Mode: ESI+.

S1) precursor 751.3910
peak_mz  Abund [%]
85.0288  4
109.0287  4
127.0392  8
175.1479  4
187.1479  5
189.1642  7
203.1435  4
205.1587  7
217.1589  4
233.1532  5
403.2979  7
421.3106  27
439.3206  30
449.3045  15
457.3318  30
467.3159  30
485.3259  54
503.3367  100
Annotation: Likely formula C39H58O14 ([M+H]+, ion C39H59O14+). Estimated probability 0.84. Retention time: 383 s.
Assigned peaks: 127.0392: C6H7O3+; 175.1479: C13H19+; 187.1479: C14H19+; 189.1642: C14H21+; 205.1587: C14H21O+; 217.1589: C15H21O+; 233.1532: C15H21O2+; 421.3106: C29H41O2+; 439.3206: C29H43O3+; 449.3045: C30H41O3+; 457.3318: C29H45O4+; 467.3159: C30H43O4+; 485.3259: C30H45O5+; 503.3367: C30H47O6+

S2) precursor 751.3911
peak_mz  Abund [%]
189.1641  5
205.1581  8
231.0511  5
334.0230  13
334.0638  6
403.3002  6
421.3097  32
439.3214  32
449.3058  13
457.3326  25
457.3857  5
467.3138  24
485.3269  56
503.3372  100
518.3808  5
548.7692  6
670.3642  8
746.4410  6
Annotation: Likely formula C39H58O14 ([M+H]+, ion C39H59O14+). Estimated probability 0.84. Retention time: 382 s.
Assigned peaks: 189.1641: C14H21+; 205.1581: C14H21O+; 231.0511: C9H11O7+; 403.3002: C29H39O+; 421.3097: C29H41O2+; 439.3214: C29H43O3+; 449.3058: C30H41O3+; 457.3326: C29H45O4+; 485.3269: C30H45O5+; 503.3372: C30H47O6+

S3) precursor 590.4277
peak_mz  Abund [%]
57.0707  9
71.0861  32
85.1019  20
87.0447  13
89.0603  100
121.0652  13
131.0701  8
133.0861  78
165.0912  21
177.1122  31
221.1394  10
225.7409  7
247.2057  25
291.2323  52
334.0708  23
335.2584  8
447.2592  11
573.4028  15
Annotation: [M+NH4]+ of C31H56O9; a weak lead is CCCCCCCCCc1ccc(OCCOCCOCCOCCOCCOCCOCCOCCO)cc1 or something close to it. Class: Phenol ethers. Estimated probability 0.52. Retention time: 400 s.
Assigned peaks: 57.0707: C4H9+; 71.0861: C5H11+; 85.1019: C6H13+; 87.0447: C4H7O2+; 121.0652: C8H9O+; 131.0701: C6H11O3+; 165.0912: C10H13O2+; 247.2057: C17H27O+; 291.2323: C19H31O2+; 447.2592: C22H39O9+ (loss of C9H21N)
Candidates for C31H56O9 [M+NH4]+, with the chance of each: CCCCCCCCCc1ccc(OCCOCCOCCOCCOCCOCCOCCOCCO)cc1 0.42; CCCCCCC(C)(C)c1ccc(OCCOCCOCCOCCOCCOCCOCCOCCO)cc1 0.07; CCC(C)CCC(CC)c1ccc(OCCOCCOCCOCCOCCOCCOCCOCCO)cc1 0.03; other 0.48

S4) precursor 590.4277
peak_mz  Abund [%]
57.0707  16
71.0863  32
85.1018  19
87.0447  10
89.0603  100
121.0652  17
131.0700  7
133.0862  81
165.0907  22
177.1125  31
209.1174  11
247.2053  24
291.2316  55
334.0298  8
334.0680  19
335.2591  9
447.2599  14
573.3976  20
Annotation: [M+NH4]+ of C31H56O9; a weak lead is CCCCCCCCCc1ccc(OCCOCCOCCOCCOCCOCCOCCOCCO)cc1 or something close to it. Class: Phenol ethers. Estimated probability 0.53. Retention time: 406 s.
Assigned peaks: 57.0707: C4H9+; 71.0863: C5H11+; 85.1018: C6H13+; 87.0447: C4H7O2+; 121.0652: C8H9O+; 131.0700: C6H11O3+; 165.0907: C10H13O2+; 209.1174: C12H17O3+; 247.2053: C17H27O+; 291.2316: C19H31O2+; 447.2599: C22H39O9+ (loss of C9H21N)
Candidates for C31H56O9 [M+NH4]+, with the chance of each: CCCCCCCCCc1ccc(OCCOCCOCCOCCOCCOCCOCCOCCO)cc1 0.42; CCCCCCC(C)(C)c1ccc(OCCOCCOCCOCCOCCOCCOCCOCCO)cc1 0.07; CCC(C)CCC(CC)c1ccc(OCCOCCOCCOCCOCCOCCOCCOCCO)cc1 0.03; other 0.48

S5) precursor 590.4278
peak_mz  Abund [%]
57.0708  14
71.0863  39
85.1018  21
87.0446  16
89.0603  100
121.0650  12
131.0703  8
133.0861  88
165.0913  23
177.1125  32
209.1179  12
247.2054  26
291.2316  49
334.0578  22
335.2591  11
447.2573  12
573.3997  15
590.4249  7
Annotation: [M+NH4]+ of C31H56O9; a weak lead is CCCCCCCCCc1ccc(OCCOCCOCCOCCOCCOCCOCCOCCO)cc1 or something close to it. Class: Phenol ethers. Estimated probability 0.53. Retention time: 401 s.
Assigned peaks: 57.0708: C4H9+; 71.0863: C5H11+; 85.1018: C6H13+; 87.0446: C4H7O2+; 121.0650: C8H9O+; 131.0703: C6H11O3+; 165.0913: C10H13O2+; 209.1179: C12H17O3+; 247.2054: C17H27O+; 291.2316: C19H31O2+; 573.3997: C31H57O9+ (loss of NH3); 590.4249: C31H60NO9+ precursor
Candidates for C31H56O9 [M+NH4]+, with the chance of each: CCCCCCCCCc1ccc(OCCOCCOCCOCCOCCOCCOCCOCCO)cc1 0.42; CCCCCCC(C)(C)c1ccc(OCCOCCOCCOCCOCCOCCOCCOCCO)cc1 0.07; CCC(C)CCC(CC)c1ccc(OCCOCCOCCOCCOCCOCCOCCOCCO)cc1 0.03; other 0.48

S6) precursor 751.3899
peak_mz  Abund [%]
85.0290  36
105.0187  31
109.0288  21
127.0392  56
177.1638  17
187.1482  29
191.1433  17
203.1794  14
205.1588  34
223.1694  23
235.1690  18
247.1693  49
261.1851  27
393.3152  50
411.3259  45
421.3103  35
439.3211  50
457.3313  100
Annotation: [M+H]+ of C39H58O14; probably CC1(C)CCC2(C(=O)O)CCC3(C)C(=CCC4C5(C)CC(O)C(O)C(C)(C(=O)OC6OC(COC(=O)CC(=O)O)C(O)C(O)C6O)C5CCC43C)C2C1 or a near isomer. Estimated probability 0.88. Retention time: 363 s.
Assigned peaks: 85.0290: C4H5O2+; 105.0187: C3H5O4+; 109.0288: C6H5O2+; 127.0392: C6H7O3+; 177.1638: C13H21+; 187.1482: C14H19+; 191.1433: C13H19O+; 203.1794: C15H23+; 205.1588: C14H21O+; 223.1694: C14H23O2+; 235.1690: C15H23O2+; 247.1693: C16H23O2+; 261.1851: C17H25O2+; 393.3152: C28H41O+; 411.3259: C28H43O2+; 421.3103: C29H41O2+; 439.3211: C29H43O3+; 457.3313: C29H45O4+
Candidates for C39H58O14 [M+H]+, with the chance of each: CC1(C)CCC2(C(=O)O)CCC3(C)C(=CCC4C5(C)CC(O)C(O)C(C)(C(=O)OC6OC(COC(=O)CC(=O)O)C(O)C(O)C6O)C5CCC43C)C2C1 0.41; other 0.59

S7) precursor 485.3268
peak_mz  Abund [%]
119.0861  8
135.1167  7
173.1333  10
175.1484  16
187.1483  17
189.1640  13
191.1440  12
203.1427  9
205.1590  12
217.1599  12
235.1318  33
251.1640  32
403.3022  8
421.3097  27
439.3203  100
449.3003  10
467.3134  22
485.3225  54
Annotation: Precursor loses CH2O2 to 439.3203, CH2O2 + H2O to 421.3097. Fragments with one fitting formula: 173.1333 C13H17+, 135.1167 C10H15+, 119.0861 C9H11+. Retention time: 373 s.

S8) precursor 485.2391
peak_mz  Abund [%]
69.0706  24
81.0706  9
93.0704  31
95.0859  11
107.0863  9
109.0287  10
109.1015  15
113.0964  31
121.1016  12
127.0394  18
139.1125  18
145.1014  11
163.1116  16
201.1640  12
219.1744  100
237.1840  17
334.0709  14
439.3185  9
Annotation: Likely formula C24H36O10 ([M+H]+, ion C24H37O10+). Estimated probability 0.76. Retention time: 379 s.
Assigned peaks: 69.0706: C5H9+; 81.0706: C6H9+; 93.0704: C7H9+; 95.0859: C7H11+; 107.0863: C8H11+; 109.0287: C6H5O2+; 109.1015: C8H13+; 113.0964: C7H13O+; 121.1016: C9H13+; 127.0394: C6H7O3+; 139.1125: C9H15O+; 145.1014: C11H13+; 163.1116: C11H15O+; 201.1640: C15H21+; 219.1744: C15H23O+

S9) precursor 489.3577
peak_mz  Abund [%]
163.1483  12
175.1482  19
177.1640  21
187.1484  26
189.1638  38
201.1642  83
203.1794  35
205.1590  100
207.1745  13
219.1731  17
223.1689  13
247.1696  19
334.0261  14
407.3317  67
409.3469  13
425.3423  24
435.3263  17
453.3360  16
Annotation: [M+H]+ of C30H48O5; a weak lead is euscaphic acid, CC1CCC2(C(=O)O)CCC3(C)C(=CCC4C5(C)CC(O)C(O)C(C)(C)C5CCC43C)C2C1(C)O or something close to it. Class: Prenol lipids. Estimated probability 0.57. Retention time: 368 s.
Assigned peaks: 163.1483: C12H19+; 175.1482: C13H19+; 177.1640: C13H21+; 187.1484: C14H19+; 189.1638: C14H21+; 201.1642: C15H21+; 203.1794: C15H23+; 205.1590: C14H21O+; 207.1745: C14H23O+; 223.1689: C14H23O2+; 247.1696: C16H23O2+; 407.3317: C29H43O+ (loss of CH6O4); 409.3469: C29H45O+ (loss of CH4O4); 425.3423: C29H45O2+ (loss of CH2O2 + H2O); 435.3263: C30H43O2+ (loss of 3 H2O); 453.3360: C30H45O3+ (loss of 2 H2O)
Candidates for C30H48O5 [M+H]+, with the chance of each: euscaphic acid, CC1CCC2(C(=O)O)CCC3(C)C(=CCC4C5(C)CC(O)C(O)C(C)(C)C5CCC43C)C2C1(C)O 0.25; arjunic acid, CC1(C)CCC2(C(=O)O)CCC3(C)C(=CCC4C5(C)CC(O)C(O)C(C)(C)C5CCC43C)C2C1O 0.06; CC1C(O)CC2(C(=O)O)CCC3(C)C(=CCC4C5(C)CC(O)C(O)C(C)(C)C5CCC43C)C2C1C 0.05; CC1CCC2(C(=O)O)CCC3(C)C(=CCC4C5(C)CCC(O)(O)C(C)(C)C5CCC43C)C2C1(C)O 0.04; other 0.60

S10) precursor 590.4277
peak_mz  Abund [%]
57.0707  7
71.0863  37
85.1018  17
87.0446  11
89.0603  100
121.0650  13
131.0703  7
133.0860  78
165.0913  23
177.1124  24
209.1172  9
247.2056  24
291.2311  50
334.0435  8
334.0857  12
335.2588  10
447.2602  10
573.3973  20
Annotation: [M+NH4]+ of C31H56O9; a weak lead is CCCCCCCCCc1ccc(OCCOCCOCCOCCOCCOCCOCCOCCO)cc1 or something close to it. Class: Phenol ethers. Estimated probability 0.52. Retention time: 408 s.
Assigned peaks: 57.0707: C4H9+; 71.0863: C5H11+; 85.1018: C6H13+; 87.0446: C4H7O2+; 121.0650: C8H9O+; 131.0703: C6H11O3+; 165.0913: C10H13O2+; 209.1172: C12H17O3+; 247.2056: C17H27O+; 447.2602: C22H39O9+ (loss of C9H21N)
Candidates for C31H56O9 [M+NH4]+, with the chance of each: CCCCCCCCCc1ccc(OCCOCCOCCOCCOCCOCCOCCOCCO)cc1 0.30; CCCCCCC(C)(C)c1ccc(OCCOCCOCCOCCOCCOCCOCCOCCO)cc1 0.20; other 0.50

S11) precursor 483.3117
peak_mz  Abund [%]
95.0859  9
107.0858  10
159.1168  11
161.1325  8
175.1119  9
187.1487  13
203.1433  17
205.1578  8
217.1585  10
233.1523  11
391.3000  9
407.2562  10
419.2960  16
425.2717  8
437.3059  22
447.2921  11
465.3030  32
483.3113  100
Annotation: Best ion formula, uncertain: C30H43O5+. This ion alone may not settle the call. Estimated probability 0.70. Retention time: 398 s.
Assigned peaks: 95.0859: C7H11+; 107.0858: C8H11+; 159.1168: C12H15+; 161.1325: C12H17+; 175.1119: C12H15O+; 187.1487: C14H19+; 203.1433: C14H19O+; 217.1585: C15H21O+; 391.3000: C28H39O+ (loss of C2H4O4); 419.2960: C29H39O2+ (loss of CH2O2 + H2O); 437.3059: C29H41O3+ (loss of CH2O2); 483.3113: C30H43O5+ precursor

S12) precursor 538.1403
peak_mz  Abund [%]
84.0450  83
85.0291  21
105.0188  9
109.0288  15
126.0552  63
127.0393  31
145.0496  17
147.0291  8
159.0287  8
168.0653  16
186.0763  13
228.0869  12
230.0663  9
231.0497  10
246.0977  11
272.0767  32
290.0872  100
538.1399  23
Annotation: Best ion formula, uncertain: C20H28NO16+. Estimated probability 0.75. Retention time: 363 s.
Assigned peaks: 84.0450: C4H6NO+; 85.0291: C4H5O2+; 105.0188: C3H5O4+; 109.0288: C6H5O2+; 126.0552: C6H8NO2+; 127.0393: C6H7O3+; 145.0496: C6H9O4+; 147.0291: C5H7O5+; 159.0287: C6H7O5+; 168.0653: C8H10NO3+; 186.0763: C8H12NO4+; 228.0869: C10H14NO5+; 230.0663: C9H12NO6+; 231.0497: C9H11O7+; 246.0977: C10H16NO6+; 272.0767: C11H14NO7+; 290.0872: C11H16NO8+; 538.1399: C20H28NO16+ precursor

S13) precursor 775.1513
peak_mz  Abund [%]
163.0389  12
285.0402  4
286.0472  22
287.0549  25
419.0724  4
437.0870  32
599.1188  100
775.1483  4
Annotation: Best ion formula, uncertain: C38H31O18+. A better scan would help confirm this. Estimated probability 0.81. Retention time: 360 s.
Assigned peaks: 163.0389: C9H7O3+; 286.0472: C15H10O6+•; 287.0549: C15H11O6+; 437.0870: C23H17O9+; 599.1188: C32H23O12+ (loss of C6H8O6); 775.1483: C38H31O18+ precursor

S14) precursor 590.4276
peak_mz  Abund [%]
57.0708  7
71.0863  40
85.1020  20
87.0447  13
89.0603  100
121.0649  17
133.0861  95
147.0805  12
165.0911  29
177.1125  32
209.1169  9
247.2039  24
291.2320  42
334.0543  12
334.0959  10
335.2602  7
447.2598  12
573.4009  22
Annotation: [M+NH4]+ of C31H56O9; a weak lead is CCCCCCCCCc1ccc(OCCOCCOCCOCCOCCOCCOCCOCCO)cc1 or something close to it. Class: Phenol ethers. Estimated probability 0.53. Retention time: 409 s.
Assigned peaks: 57.0708: C4H9+; 71.0863: C5H11+; 85.1020: C6H13+; 87.0447: C4H7O2+; 121.0649: C8H9O+; 147.0805: C10H11O+; 165.0911: C10H13O2+; 209.1169: C12H17O3+; 291.2320: C19H31O2+; 447.2598: C22H39O9+ (loss of C9H21N); 573.4009: C31H57O9+ (loss of NH3)
Candidates for C31H56O9 [M+NH4]+, with the chance of each: CCCCCCCCCc1ccc(OCCOCCOCCOCCOCCOCCOCCOCCO)cc1 0.42; CCCCCCC(C)(C)c1ccc(OCCOCCOCCOCCOCCOCCOCCOCCO)cc1 0.07; CCC(C)CCC(CC)c1ccc(OCCOCCOCCOCCOCCOCCOCCOCCO)cc1 0.03; other 0.48

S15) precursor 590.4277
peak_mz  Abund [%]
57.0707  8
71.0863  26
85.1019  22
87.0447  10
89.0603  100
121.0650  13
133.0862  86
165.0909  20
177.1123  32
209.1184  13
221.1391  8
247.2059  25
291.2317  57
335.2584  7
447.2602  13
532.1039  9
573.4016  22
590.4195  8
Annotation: [M+NH4]+ of C31H56O9; a weak lead is CCCCCCCCCc1ccc(OCCOCCOCCOCCOCCOCCOCCOCCO)cc1 or something close to it. Class: Phenol ethers. Estimated probability 0.52. Retention time: 401 s.
Assigned peaks: 57.0707: C4H9+; 71.0863: C5H11+; 85.1019: C6H13+; 87.0447: C4H7O2+; 121.0650: C8H9O+; 165.0909: C10H13O2+; 209.1184: C12H17O3+; 247.2059: C17H27O+; 291.2317: C19H31O2+; 447.2602: C22H39O9+ (loss of C9H21N); 573.4016: C31H57O9+ (loss of NH3)
Candidates for C31H56O9 [M+NH4]+, with the chance of each: CCCCCCCCCc1ccc(OCCOCCOCCOCCOCCOCCOCCOCCO)cc1 0.30; CCCCCCC(C)(C)c1ccc(OCCOCCOCCOCCOCCOCCOCCOCCO)cc1 0.20; other 0.50

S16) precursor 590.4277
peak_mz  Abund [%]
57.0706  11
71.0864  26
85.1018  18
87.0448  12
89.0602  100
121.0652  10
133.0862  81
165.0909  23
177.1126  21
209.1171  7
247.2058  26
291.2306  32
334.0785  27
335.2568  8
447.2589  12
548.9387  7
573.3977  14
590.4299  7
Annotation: [M+NH4]+ of C31H56O9; a weak lead is CCCCCCCCCc1ccc(OCCOCCOCCOCCOCCOCCOCCOCCO)cc1 or something close to it. Class: Phenol ethers. Estimated probability 0.52. Retention time: 399 s.
Assigned peaks: 57.0706: C4H9+; 71.0864: C5H11+; 85.1018: C6H13+; 87.0448: C4H7O2+; 121.0652: C8H9O+; 165.0909: C10H13O2+; 209.1171: C12H17O3+; 247.2058: C17H27O+; 447.2589: C22H39O9+ (loss of C9H21N); 590.4299: C31H60NO9+ precursor
Candidates for C31H56O9 [M+NH4]+, with the chance of each: CCCCCCCCCc1ccc(OCCOCCOCCOCCOCCOCCOCCOCCO)cc1 0.42; CCCCCCC(C)(C)c1ccc(OCCOCCOCCOCCOCCOCCOCCOCCO)cc1 0.07; CCC(C)CCC(CC)c1ccc(OCCOCCOCCOCCOCCOCCOCCOCCO)cc1 0.03; other 0.48

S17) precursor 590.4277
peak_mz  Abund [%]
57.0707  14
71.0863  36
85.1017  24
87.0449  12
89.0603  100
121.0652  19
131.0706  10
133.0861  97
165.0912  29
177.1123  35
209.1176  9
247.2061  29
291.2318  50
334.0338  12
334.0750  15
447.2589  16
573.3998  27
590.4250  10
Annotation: [M+NH4]+ of C31H56O9; a weak lead is CCCCCCCCCc1ccc(OCCOCCOCCOCCOCCOCCOCCOCCO)cc1 or something close to it. Class: Phenol ethers. Estimated probability 0.53. Retention time: 405 s.
Assigned peaks: 57.0707: C4H9+; 71.0863: C5H11+; 85.1017: C6H13+; 87.0449: C4H7O2+; 121.0652: C8H9O+; 131.0706: C6H11O3+; 165.0912: C10H13O2+; 209.1176: C12H17O3+; 247.2061: C17H27O+; 291.2318: C19H31O2+; 447.2589: C22H39O9+ (loss of C9H21N); 573.3998: C31H57O9+ (loss of NH3); 590.4250: C31H60NO9+ precursor
Candidates for C31H56O9 [M+NH4]+, with the chance of each: CCCCCCCCCc1ccc(OCCOCCOCCOCCOCCOCCOCCOCCO)cc1 0.42; CCCCCCC(C)(C)c1ccc(OCCOCCOCCOCCOCCOCCOCCOCCO)cc1 0.07; CCC(C)CCC(CC)c1ccc(OCCOCCOCCOCCOCCOCCOCCOCCO)cc1 0.03; other 0.48

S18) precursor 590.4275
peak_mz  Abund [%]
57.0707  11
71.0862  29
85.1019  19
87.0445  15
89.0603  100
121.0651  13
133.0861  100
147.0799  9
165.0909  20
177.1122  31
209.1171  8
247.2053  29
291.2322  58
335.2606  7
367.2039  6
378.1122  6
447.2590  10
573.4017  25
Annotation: [M+NH4]+ of C31H56O9; a weak lead is CCCCCCCCCc1ccc(OCCOCCOCCOCCOCCOCCOCCOCCO)cc1 or something close to it. Class: Phenol ethers. Estimated probability 0.52. Retention time: 403 s.
Assigned peaks: 57.0707: C4H9+; 71.0862: C5H11+; 85.1019: C6H13+; 87.0445: C4H7O2+; 121.0651: C8H9O+; 147.0799: C10H11O+; 165.0909: C10H13O2+; 209.1171: C12H17O3+; 247.2053: C17H27O+; 291.2322: C19H31O2+; 447.2590: C22H39O9+ (loss of C9H21N); 573.4017: C31H57O9+ (loss of NH3)
Candidates for C31H56O9 [M+NH4]+, with the chance of each: CCCCCCCCCc1ccc(OCCOCCOCCOCCOCCOCCOCCOCCO)cc1 0.30; CCCCCCC(C)(C)c1ccc(OCCOCCOCCOCCOCCOCCOCCOCCO)cc1 0.20; other 0.50

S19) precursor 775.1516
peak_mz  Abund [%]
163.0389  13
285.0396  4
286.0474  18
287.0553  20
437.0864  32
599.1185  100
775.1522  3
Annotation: Best ion formula, uncertain: C38H31O18+. A better scan would help confirm this. Estimated probability 0.81. Retention time: 359 s.
Assigned peaks: 163.0389: C9H7O3+; 286.0474: C15H10O6+•; 287.0553: C15H11O6+; 437.0864: C23H17O9+; 599.1185: C32H23O12+ (loss of C6H8O6); 775.1522: C38H31O18+ precursor

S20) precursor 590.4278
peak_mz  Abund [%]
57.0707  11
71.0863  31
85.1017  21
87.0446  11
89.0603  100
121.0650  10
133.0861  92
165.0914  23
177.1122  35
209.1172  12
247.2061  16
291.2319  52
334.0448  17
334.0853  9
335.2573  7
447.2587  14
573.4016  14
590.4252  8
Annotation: [M+NH4]+ of C31H56O9; a weak lead is CCCCCCCCCc1ccc(OCCOCCOCCOCCOCCOCCOCCOCCO)cc1 or something close to it. Class: Phenol ethers. Estimated probability 0.53. Retention time: 402 s.
Assigned peaks: 57.0707: C4H9+; 71.0863: C5H11+; 85.1017: C6H13+; 87.0446: C4H7O2+; 121.0650: C8H9O+; 165.0914: C10H13O2+; 209.1172: C12H17O3+; 247.2061: C17H27O+; 291.2319: C19H31O2+; 447.2587: C22H39O9+ (loss of C9H21N); 573.4016: C31H57O9+ (loss of NH3); 590.4252: C31H60NO9+ precursor
Candidates for C31H56O9 [M+NH4]+, with the chance of each: CCCCCCCCCc1ccc(OCCOCCOCCOCCOCCOCCOCCOCCO)cc1 0.42; CCCCCCC(C)(C)c1ccc(OCCOCCOCCOCCOCCOCCOCCOCCO)cc1 0.07; CCC(C)CCC(CC)c1ccc(OCCOCCOCCOCCOCCOCCOCCOCCO)cc1 0.03; other 0.48

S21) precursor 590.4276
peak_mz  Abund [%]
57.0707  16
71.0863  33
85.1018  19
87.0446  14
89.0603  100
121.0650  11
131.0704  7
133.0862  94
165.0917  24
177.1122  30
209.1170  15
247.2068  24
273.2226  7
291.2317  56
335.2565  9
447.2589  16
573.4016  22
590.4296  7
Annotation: [M+NH4]+ of C31H56O9; a weak lead is CCCCCCCCCc1ccc(OCCOCCOCCOCCOCCOCCOCCOCCO)cc1 or something close to it. Class: Phenol ethers. Estimated probability 0.53. Retention time: 406 s.
Assigned peaks: 57.0707: C4H9+; 71.0863: C5H11+; 85.1018: C6H13+; 87.0446: C4H7O2+; 121.0650: C8H9O+; 131.0704: C6H11O3+; 165.0917: C10H13O2+; 209.1170: C12H17O3+; 247.2068: C17H27O+; 273.2226: C19H29O+; 291.2317: C19H31O2+; 447.2589: C22H39O9+ (loss of C9H21N); 573.4016: C31H57O9+ (loss of NH3); 590.4296: C31H60NO9+ precursor
Candidates for C31H56O9 [M+NH4]+, with the chance of each: CCCCCCCCCc1ccc(OCCOCCOCCOCCOCCOCCOCCOCCO)cc1 0.42; CCCCCCC(C)(C)c1ccc(OCCOCCOCCOCCOCCOCCOCCOCCO)cc1 0.07; CCC(C)CCC(CC)c1ccc(OCCOCCOCCOCCOCCOCCOCCOCCO)cc1 0.03; other 0.48

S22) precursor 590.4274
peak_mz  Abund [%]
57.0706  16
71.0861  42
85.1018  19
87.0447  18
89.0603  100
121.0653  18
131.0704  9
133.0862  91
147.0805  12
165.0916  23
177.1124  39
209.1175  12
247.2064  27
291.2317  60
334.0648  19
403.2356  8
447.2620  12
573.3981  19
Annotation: [M+NH4]+ of C31H56O9; a weak lead is CCCCCCCCCc1ccc(OCCOCCOCCOCCOCCOCCOCCOCCO)cc1 or something close to it. Class: Phenol ethers. Estimated probability 0.52. Retention time: 404 s.
Assigned peaks: 57.0706: C4H9+; 71.0861: C5H11+; 85.1018: C6H13+; 87.0447: C4H7O2+; 121.0653: C8H9O+; 131.0704: C6H11O3+; 147.0805: C10H11O+; 165.0916: C10H13O2+; 209.1175: C12H17O3+; 247.2064: C17H27O+; 291.2317: C19H31O2+
Candidates for C31H56O9 [M+NH4]+, with the chance of each: CCCCCCCCCc1ccc(OCCOCCOCCOCCOCCOCCOCCOCCO)cc1 0.30; CCCCCCC(C)(C)c1ccc(OCCOCCOCCOCCOCCOCCOCCOCCO)cc1 0.20; other 0.50

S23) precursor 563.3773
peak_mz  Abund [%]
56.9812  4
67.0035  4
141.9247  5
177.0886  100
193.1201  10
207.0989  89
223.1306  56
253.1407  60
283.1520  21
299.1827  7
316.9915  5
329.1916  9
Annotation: Ranked ion formulas (unconfirmed): C27H56NaO10+, score 0.72. The first would be C27H56O10 as [M+Na]+. If C27H56NaO10+: assigned ions: 299.1827 C14H28NaO5+, 67.0035 H3O4+. Retention time: 359 s.

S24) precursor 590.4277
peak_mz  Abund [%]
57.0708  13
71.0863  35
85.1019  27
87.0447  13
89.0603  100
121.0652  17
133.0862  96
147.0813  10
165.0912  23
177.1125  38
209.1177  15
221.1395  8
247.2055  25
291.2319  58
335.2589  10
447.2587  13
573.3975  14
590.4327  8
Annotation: [M+NH4]+ of C31H56O9; a weak lead is CCCCCCCCCc1ccc(OCCOCCOCCOCCOCCOCCOCCOCCO)cc1 or something close to it. Class: Phenol ethers. Estimated probability 0.52. Retention time: 409 s.
Assigned peaks: 57.0708: C4H9+; 71.0863: C5H11+; 85.1019: C6H13+; 87.0447: C4H7O2+; 121.0652: C8H9O+; 147.0813: C10H11O+; 165.0912: C10H13O2+; 209.1177: C12H17O3+; 247.2055: C17H27O+; 291.2319: C19H31O2+; 447.2587: C22H39O9+ (loss of C9H21N); 590.4327: C31H60NO9+ precursor
Candidates for C31H56O9 [M+NH4]+, with the chance of each: CCCCCCCCCc1ccc(OCCOCCOCCOCCOCCOCCOCCOCCO)cc1 0.30; CCCCCCC(C)(C)c1ccc(OCCOCCOCCOCCOCCOCCOCCOCCO)cc1 0.20; other 0.50

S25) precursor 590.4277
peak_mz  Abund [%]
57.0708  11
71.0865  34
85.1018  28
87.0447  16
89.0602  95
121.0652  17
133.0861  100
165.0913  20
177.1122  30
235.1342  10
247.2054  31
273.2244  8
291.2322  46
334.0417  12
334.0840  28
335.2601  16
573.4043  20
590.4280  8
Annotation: [M+NH4]+ of C31H56O9; a weak lead is CCCCCCCCCc1ccc(OCCOCCOCCOCCOCCOCCOCCOCCO)cc1 or something close to it. Class: Phenol ethers. Estimated probability 0.52. Retention time: 399 s.
Assigned peaks: 57.0708: C4H9+; 71.0865: C5H11+; 85.1018: C6H13+; 87.0447: C4H7O2+; 121.0652: C8H9O+; 165.0913: C10H13O2+; 247.2054: C17H27O+; 291.2322: C19H31O2+; 590.4280: C31H60NO9+ precursor
Candidates for C31H56O9 [M+NH4]+, with the chance of each: CCCCCCCCCc1ccc(OCCOCCOCCOCCOCCOCCOCCOCCO)cc1 0.42; CCCCCCC(C)(C)c1ccc(OCCOCCOCCOCCOCCOCCOCCOCCO)cc1 0.07; CCC(C)CCC(CC)c1ccc(OCCOCCOCCOCCOCCOCCOCCOCCO)cc1 0.03; other 0.48

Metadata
Organism: Monarda punctata
Acquired on: Orbitrap Fusion
Study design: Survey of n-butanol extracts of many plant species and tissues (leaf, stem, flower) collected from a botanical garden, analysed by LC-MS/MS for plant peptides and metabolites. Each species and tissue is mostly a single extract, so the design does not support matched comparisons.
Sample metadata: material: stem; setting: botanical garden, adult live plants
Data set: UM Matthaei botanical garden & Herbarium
Tags: Plant peptides
